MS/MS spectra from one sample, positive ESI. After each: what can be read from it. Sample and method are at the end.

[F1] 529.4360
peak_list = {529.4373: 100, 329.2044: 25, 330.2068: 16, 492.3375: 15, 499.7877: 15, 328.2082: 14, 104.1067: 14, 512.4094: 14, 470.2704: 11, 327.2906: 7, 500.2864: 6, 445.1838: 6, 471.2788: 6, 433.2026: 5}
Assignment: Precursor loses NH3 to 512.4094. Low-mass fragments fit 104.1067 C5H14NO+. Formula: undetermined. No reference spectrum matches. Retention 2.1 min.

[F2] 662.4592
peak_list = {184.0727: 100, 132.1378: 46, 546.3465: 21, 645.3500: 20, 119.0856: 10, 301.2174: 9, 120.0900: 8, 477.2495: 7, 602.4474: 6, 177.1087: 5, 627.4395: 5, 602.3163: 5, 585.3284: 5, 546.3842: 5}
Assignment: Low-mass fragments fit 132.1378 C7H18NO+, 119.0856 C9H11+. Formula: undetermined. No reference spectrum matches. Retention 2.2 min.

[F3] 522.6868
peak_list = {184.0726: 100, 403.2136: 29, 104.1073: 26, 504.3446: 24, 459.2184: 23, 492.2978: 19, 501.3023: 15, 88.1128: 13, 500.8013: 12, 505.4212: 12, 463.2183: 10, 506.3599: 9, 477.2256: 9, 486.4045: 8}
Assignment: Low-mass fragments fit 104.1073 C5H14NO+, 88.1128 C5H14N+. Formula: undetermined. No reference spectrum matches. Retention 2.5 min.

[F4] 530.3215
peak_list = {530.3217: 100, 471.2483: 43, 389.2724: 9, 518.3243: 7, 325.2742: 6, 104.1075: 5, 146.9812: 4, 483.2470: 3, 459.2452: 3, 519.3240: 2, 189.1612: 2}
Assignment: Ion formula probably C25H50NNaO7P+. Class: Glycerophospholipids. Confidence 0.65. Retention 1.5 min.
Annotated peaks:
  530.3217: C25H50NNaO7P+ precursor
  471.2483: C22H41NaO7P+ (C3H9N lost)
  325.2742: C20H37O3+
  146.9812: C2H5NaO4P+
  104.1075: C5H14NO+

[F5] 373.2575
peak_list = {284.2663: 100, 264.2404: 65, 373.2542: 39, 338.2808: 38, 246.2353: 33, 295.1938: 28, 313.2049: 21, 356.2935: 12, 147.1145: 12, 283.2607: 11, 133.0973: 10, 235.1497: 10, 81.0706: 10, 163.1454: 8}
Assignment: Low-mass fragments fit 133.0973 C5H13N2O2+, 81.0706 C6H9+. Formula: undetermined. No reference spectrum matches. Retention 2.3 min.

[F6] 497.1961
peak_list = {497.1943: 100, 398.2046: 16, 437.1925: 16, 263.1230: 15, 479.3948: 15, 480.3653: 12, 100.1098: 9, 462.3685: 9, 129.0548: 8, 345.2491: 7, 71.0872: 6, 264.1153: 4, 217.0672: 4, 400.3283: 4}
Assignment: Low-mass fragments fit 129.0548 C6H9O3+. Formula: undetermined. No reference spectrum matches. Retention 1.1 min.

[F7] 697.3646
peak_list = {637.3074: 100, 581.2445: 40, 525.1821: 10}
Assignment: Formula candidates: C32H57O16+ 0.86. If right, neutral C32H56O16, [M+H]+. If C32H57O16+: fragment formulas: 637.3074 C29H49O15+, 581.2445 C25H41O15+, 525.1821 C21H33O15+. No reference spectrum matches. Retention 2.7 min.

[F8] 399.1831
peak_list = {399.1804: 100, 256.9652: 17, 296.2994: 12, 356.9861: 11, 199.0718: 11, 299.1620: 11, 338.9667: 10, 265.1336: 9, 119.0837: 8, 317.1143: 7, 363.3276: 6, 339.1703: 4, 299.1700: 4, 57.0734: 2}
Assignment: Formula: undetermined. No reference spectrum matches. Retention 1.5 min.

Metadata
Preparation in this study: Serum lipid extraction.
Method: LC-QTOF positive mode
Run type: pooled QC
Data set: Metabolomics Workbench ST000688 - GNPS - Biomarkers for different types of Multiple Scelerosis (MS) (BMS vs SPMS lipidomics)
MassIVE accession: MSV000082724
